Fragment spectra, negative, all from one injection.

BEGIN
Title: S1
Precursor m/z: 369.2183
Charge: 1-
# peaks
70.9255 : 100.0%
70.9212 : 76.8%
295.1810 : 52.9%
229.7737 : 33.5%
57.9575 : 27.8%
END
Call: Best ion formula, uncertain: C22H29N2O3-. A better scan would help confirm this. Some main peaks are unassigned, so the spectrum may be mixed. Observed at 127 s. Collision energy 21.5.

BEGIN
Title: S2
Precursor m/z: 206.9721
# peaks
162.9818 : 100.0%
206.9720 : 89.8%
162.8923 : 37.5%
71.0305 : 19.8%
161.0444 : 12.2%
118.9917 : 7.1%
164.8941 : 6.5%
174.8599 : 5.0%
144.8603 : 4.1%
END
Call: Reads as inorganic or metal-containing ion. Observed at 127 s. Collision energy 21.5.

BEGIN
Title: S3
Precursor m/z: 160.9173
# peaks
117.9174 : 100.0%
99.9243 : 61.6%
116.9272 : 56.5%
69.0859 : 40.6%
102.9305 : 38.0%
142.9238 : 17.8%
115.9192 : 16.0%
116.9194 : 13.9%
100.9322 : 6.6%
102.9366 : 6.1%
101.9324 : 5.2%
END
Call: Reads as inorganic or metal-containing ion. The spectrum may be mixed. Observed at 127 s. Collision energy 21.5.

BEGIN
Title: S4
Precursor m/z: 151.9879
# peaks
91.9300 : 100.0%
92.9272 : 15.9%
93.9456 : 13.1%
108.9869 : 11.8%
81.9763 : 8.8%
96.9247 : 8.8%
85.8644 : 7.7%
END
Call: Reads as inorganic or metal-containing ion. Observed at 128 s. Collision energy 21.5.

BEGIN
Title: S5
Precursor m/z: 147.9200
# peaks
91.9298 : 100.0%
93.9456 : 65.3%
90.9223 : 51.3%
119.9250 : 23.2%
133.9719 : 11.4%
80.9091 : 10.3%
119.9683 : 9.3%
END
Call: Reads as inorganic or metal-containing ion. Observed at 128 s. Collision energy 21.5.

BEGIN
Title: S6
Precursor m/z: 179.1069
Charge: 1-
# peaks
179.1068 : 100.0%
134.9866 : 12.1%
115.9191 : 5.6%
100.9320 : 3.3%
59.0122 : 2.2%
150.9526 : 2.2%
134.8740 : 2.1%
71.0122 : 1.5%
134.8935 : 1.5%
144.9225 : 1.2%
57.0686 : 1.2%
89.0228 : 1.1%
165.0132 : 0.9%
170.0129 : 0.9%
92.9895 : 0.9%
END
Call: Reads as inorganic or metal-containing ion. Observed at 128 s. Collision energy 21.5.

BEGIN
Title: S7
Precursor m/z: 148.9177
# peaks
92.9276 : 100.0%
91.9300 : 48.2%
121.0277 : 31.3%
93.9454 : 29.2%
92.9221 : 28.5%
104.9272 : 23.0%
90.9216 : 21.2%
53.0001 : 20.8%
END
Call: Reads as inorganic or metal-containing ion. Observed at 128 s. Collision energy 21.5.

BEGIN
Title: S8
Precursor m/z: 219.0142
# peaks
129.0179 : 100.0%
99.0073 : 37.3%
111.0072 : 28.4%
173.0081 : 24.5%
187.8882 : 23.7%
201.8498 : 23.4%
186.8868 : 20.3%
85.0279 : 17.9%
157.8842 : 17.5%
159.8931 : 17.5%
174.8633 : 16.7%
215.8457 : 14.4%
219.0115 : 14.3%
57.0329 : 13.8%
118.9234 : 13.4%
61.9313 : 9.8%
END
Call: Best ion formula, uncertain: C7H7O8-. Observed at 128 s. Collision energy 21.5.

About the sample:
Organism or sample type: Solanum lycopersicum
Acquired on: Thermo Q Exactive Plus Orbitrap
Treatment: hypoxia (48 h waterlogging)
Material: roots
Extract: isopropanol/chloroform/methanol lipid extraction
Method: C30 reversed phase, negative mode
Strain: Moneymaker
Run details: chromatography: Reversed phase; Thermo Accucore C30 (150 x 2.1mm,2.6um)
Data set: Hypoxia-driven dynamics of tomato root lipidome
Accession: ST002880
